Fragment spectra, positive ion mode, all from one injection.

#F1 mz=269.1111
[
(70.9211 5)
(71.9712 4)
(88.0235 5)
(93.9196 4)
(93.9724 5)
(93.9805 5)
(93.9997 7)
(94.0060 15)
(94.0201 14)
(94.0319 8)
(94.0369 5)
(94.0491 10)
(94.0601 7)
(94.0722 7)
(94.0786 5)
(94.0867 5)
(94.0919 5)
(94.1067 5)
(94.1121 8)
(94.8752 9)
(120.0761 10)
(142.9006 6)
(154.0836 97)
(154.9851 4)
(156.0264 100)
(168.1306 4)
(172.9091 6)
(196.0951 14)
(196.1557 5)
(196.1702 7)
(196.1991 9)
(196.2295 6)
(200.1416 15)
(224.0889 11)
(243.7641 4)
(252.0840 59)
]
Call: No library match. No formula scored well. Precursor loses NH3 to 252.0840, CH3NO to 224.0889. tR 3.3 min.

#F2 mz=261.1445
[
(70.9210 7)
(93.9473 6)
(93.9645 7)
(93.9761 11)
(93.9811 11)
(93.9885 8)
(93.9951 7)
(94.0039 8)
(94.0133 11) "CH4NO4+"
(94.0239 9)
(94.0356 6)
(94.0466 6)
(94.0548 7)
(94.0632 8)
(94.0738 10)
(94.0820 7)
(94.0999 7)
(94.1255 5)
(94.8875 9)
(120.0914 8)
(156.1017 46) "C8H14NO2+"
(168.0409 6)
(172.0600 8) "C7H10NO4+ loss of C4H11NO"
(172.9319 7)
(196.0471 11)
(196.0971 7) "C10H14NO3+ loss of CH7NO2"
(196.1244 13)
(196.1839 8)
(196.2271 9)
(196.2433 5)
(200.1420 14)
(215.1385 10) "C10H19N2O3+ loss of CH2O2"
(233.0916 34)
(243.0953 12)
(243.1333 100) "C11H19N2O4+ loss of H2O"
(244.0592 8)
]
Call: C11H21N2O5+; most likely C11H20N2O5 as [M+H]+. No structure assigned. (p = 0.79). tR 2.3 min.
Possible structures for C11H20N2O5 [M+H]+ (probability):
- pochonicine, CC(=O)NCC1C(O)C(O)C2C(O)CC(CO)N12: 0.06
- 2-amino-6-(4-carboxybutanoylamino)hexanoic acid, NC(CCCCNC(=O)CCCC(=O)O)C(=O)O: 0.04
- not listed: 0.90

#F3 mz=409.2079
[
(120.0911 7)
(142.9189 4)
(196.1127 7)
(196.1342 6)
(196.1553 5)
(196.1861 7)
(196.2332 6)
(198.1247 9)
(200.1397 8)
(226.1179 37) "C10H16N3O3+"
(244.1290 33) "C10H18N3O4+"
(270.2040 8)
(294.1805 5) "C15H24N3O3+"
(324.2885 5)
(341.0181 19)
(341.1233 4)
(342.9742 6)
(348.9046 4)
(352.9173 7)
(374.1700 6) "C19H24N3O5+ loss of H2O + NH3"
(391.1970 100) "C19H27N4O5+ loss of H2O"
(392.1741 6)
]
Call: Ion formula probably C19H29N4O6+. (p = 0.57). tR 3.1 min.

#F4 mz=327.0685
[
(94.0042 5)
(94.0193 4)
(151.0363 100) "C6H8NaO3+"
(196.1170 5)
(199.0210 28) "C6H8NaO6+"
(200.1381 4)
(250.9999 10)
(270.1730 5)
]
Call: Ion formula probably C12H16NaO9+. A better scan would help confirm this. (p = 0.79). tR 3.1 min.

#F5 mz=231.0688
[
(54.9569 8)
(54.9656 9)
(54.9687 18)
(54.9752 8)
(54.9804 19)
(54.9862 14)
(54.9895 10)
(54.9918 14)
(54.9941 8)
(54.9967 10)
(55.0008 9)
(55.0045 16)
(55.0075 8)
(55.0130 9)
(55.0168 13) "C3H3O+"
(55.0250 13)
(55.0315 7)
(55.0343 7)
(55.0372 8)
(55.0434 7)
(55.0463 7)
(55.0492 7)
(55.0551 8)
(94.0129 8)
(94.0625 7)
(107.0488 35) "C7H7O+"
(135.0437 40) "C8H7O2+ loss of C2H8O2S"
(143.0156 14) "C6H7O2S+ loss of C4H8O2"
(153.0542 40) "C8H9O3+ loss of C2H6OS"
(157.0313 12) "C7H9O2S+ loss of C3H6O2"
(171.0647 100) "C8H11O4+ loss of C2H4S"
(185.0267 15) "C8H9O3S+ loss of C2H6O"
(196.1284 7)
(196.2031 7)
(200.1402 8)
(213.0574 12) "C10H13O3S+ loss of H2O"
]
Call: Ion formula probably C10H15O4S+. This spectrum alone may not be enough to confirm it. (p = 0.63). tR 3.2 min.

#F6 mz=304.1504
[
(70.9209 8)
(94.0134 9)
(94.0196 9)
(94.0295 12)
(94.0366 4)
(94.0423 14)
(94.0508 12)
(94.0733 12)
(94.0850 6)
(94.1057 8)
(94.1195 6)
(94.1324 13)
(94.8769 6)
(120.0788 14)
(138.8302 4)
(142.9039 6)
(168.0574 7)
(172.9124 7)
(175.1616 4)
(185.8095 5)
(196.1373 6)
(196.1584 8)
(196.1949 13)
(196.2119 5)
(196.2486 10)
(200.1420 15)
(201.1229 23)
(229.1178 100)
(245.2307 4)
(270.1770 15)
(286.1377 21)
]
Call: Ion formula probably C12H22N3O6+. tR 3.0 min.

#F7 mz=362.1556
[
(93.9796 4)
(94.0056 7)
(94.0206 6)
(94.0261 4)
(94.0554 6)
(94.0735 5)
(94.1027 4)
(132.1017 4) "C6H14NO2+"
(143.0171 6)
(158.0444 5) "C6H8NO4+"
(173.0508 7)
(185.0560 6) "C7H9N2O4+"
(196.1125 5)
(196.1904 6)
(196.2345 5)
(200.1423 6)
(203.0660 6) "C7H11N2O5+"
(231.0609 100) "C8H11N2O6+"
(280.1285 6) "C13H18N3O4+ loss of CH6O4"
(298.1404 9)
(316.1554 5)
(324.2987 4)
(326.1347 18) "C14H20N3O6+ loss of 2 H2O"
(341.0345 19)
(342.9633 5)
(344.1453 49) "C14H22N3O7+ loss of H2O"
(353.1634 10)
]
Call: Ion formula probably C14H24N3O8+. (p = 0.61). tR 3.5 min.
Possible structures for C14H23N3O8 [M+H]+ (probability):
- Asp-Asp-Leu, CC(C)CC(NC(=O)C(CC(=O)O)NC(=O)C(N)CC(=O)O)C(=O)O: 0.06
- CCC(C)C(NC(=O)C(CC(C(=O)O)C(=O)O)NC(=O)CN)C(=O)O (in silico): 0.03
- CC(C)CC(NC(=O)C(CC(C(=O)O)C(=O)O)NC(=O)CN)C(=O)O (in silico): 0.03
- CCC(C)C(NC(=O)CNC(=O)C(N)CC(C(=O)O)C(=O)O)C(=O)O (in silico): 0.03
- CC(C)CC(NC(=O)CNC(=O)C(N)CC(C(=O)O)C(=O)O)C(=O)O (in silico): 0.03
- not listed: 0.82

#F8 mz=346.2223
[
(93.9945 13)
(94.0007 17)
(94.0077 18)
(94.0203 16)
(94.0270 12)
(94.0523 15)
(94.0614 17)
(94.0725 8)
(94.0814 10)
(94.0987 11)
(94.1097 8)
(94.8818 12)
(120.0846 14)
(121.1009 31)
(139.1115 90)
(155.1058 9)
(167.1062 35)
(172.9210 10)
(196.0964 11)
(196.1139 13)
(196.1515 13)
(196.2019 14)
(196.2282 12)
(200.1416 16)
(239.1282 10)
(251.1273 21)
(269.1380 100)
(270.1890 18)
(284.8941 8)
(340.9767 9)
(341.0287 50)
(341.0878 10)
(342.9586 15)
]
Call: Ion formula probably C17H32NO6+. A better scan would help confirm this. tR 2.8 min.

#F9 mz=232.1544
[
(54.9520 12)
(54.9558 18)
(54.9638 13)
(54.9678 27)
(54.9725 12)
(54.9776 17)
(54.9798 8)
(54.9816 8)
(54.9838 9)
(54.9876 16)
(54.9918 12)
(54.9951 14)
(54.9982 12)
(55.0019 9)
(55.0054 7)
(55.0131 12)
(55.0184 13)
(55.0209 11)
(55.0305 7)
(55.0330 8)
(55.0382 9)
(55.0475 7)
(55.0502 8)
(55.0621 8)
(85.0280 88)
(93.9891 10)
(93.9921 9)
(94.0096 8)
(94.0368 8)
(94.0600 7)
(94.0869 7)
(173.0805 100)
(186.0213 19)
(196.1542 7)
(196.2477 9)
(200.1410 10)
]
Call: Ion formula C11H22NO4+; adduct and structure open. tR 3.1 min.

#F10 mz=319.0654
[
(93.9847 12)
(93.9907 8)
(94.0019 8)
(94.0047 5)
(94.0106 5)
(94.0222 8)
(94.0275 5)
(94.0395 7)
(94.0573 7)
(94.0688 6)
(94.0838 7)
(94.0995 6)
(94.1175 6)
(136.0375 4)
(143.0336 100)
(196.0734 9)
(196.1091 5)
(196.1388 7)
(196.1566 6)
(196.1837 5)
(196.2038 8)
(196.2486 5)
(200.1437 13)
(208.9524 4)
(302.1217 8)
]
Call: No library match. No formula scored well. Precursor loses C6H8O6 to 143.0336. tR 2.3 min.

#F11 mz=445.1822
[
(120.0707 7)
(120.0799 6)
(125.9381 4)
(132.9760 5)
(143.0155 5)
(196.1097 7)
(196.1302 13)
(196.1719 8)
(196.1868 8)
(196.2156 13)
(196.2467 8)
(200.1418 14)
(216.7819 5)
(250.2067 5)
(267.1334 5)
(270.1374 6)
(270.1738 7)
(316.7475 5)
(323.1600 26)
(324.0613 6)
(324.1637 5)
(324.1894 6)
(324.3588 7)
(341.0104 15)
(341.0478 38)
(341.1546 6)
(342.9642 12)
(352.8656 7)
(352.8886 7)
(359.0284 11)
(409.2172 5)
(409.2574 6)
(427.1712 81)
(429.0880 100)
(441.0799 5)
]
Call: Ion formula probably C22H30NaO8+. A better scan would help confirm this. Some main peaks are unassigned, so the spectrum may be mixed. tR 3.3 min.

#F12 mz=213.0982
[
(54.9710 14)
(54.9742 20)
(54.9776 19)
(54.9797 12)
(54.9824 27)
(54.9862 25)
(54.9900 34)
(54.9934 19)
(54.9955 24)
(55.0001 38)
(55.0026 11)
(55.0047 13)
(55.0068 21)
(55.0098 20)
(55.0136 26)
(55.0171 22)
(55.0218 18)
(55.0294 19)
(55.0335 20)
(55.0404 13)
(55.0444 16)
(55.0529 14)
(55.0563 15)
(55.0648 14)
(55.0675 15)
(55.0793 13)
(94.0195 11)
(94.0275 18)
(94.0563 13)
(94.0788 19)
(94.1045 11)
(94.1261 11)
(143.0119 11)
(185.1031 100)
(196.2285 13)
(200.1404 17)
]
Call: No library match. No formula scored well. Precursor loses CO to 185.1031. tR 2.9 min.

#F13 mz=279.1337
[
(87.9774 5)
(93.9671 5)
(93.9723 5)
(93.9981 13)
(94.0034 7)
(94.0126 9) "CH4NO4+"
(94.0160 8)
(94.0220 7)
(94.0332 5)
(94.0368 6)
(94.0533 12) "C5H6N2+•"
(94.0703 9)
(94.0966 9)
(94.1035 4)
(94.1115 7)
(94.8845 5)
(116.0703 64) "C5H10NO2+"
(120.0811 18) "C8H10N+"
(132.0651 100) "C5H10NO3+"
(136.0754 33) "C8H10NO+"
(142.9155 5)
(168.0472 6)
(172.9264 4)
(196.0903 8)
(196.1105 9)
(196.1298 5)
(196.1424 7)
(196.1698 6)
(196.1870 9)
(196.2102 8)
(196.2301 6)
(196.2505 7)
(200.1422 13)
(262.1073 70) "C14H16NO4+ loss of NH3"
(270.1986 9)
(277.2693 4)
]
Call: C14H19N2O4+; most likely C14H18N2O4 as [M+H]+. No structure assigned. (p = 0.81). tR 2.8 min.

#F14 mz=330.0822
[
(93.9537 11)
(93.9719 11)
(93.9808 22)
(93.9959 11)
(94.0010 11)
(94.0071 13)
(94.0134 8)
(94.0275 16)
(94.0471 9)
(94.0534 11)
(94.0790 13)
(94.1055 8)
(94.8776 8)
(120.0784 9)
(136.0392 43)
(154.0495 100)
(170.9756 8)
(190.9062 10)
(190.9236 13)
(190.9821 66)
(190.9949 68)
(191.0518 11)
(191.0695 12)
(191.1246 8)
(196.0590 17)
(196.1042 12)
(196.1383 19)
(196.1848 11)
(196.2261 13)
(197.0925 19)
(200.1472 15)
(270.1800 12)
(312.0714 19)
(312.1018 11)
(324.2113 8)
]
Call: Ion formula probably C13H16NO9+. Some main peaks are unassigned, so the spectrum may be mixed. tR 2.3 min.

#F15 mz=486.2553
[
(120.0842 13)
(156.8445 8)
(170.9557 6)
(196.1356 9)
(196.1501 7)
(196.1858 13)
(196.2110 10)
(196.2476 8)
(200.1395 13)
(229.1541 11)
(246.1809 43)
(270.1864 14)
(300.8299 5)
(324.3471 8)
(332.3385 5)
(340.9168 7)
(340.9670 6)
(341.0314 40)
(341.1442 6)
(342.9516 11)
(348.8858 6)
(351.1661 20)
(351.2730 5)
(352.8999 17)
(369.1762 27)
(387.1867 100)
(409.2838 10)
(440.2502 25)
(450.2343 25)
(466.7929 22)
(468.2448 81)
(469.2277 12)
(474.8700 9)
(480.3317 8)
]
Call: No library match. No formula scored well. Precursor loses NH3 to 469.2277, H2O to 468.2448, 2 H2O to 450.2343, CH2O2 to 440.2502. tR 3.2 min.

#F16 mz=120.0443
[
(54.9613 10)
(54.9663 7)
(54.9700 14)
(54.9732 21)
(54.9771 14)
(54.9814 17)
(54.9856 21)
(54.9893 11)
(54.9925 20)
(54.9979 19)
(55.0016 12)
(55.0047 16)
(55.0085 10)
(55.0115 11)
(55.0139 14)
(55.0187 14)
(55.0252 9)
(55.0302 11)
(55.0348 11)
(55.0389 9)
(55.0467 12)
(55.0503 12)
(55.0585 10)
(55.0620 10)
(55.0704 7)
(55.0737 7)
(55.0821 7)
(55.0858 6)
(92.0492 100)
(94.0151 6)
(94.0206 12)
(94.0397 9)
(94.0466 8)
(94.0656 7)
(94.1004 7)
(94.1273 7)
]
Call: C7H6NO+; most likely C7H5NO as [M+H]+. No structure assigned. Some main peaks are unassigned, so the spectrum may be mixed. tR 3.4 min.

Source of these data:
Species: Homo sapiens
MS platform: LTQ Orbitrap
Study design: Postprandial urine metabolomics in a randomized, single-blinded, two-arm trial of bilberry (Vaccinium myrtillus) and blueberry (Vaccinium corymbosum) supplements. Urine was collected at baseline and several times after intake to follow metabolite kinetics. The data were used to test feature-based molecular networking with nutrition-specific spectral libraries.
Method: positive ionization, DDA, LTQ Orbitrap
Time: 48 h
Treatment: blueberry (Vaccinium corymbosum) supplement
Material: urine
Project: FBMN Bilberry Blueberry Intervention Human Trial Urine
Tags: Metabolomics, Clinical trial, Human Urine, High Resolution LC-MS
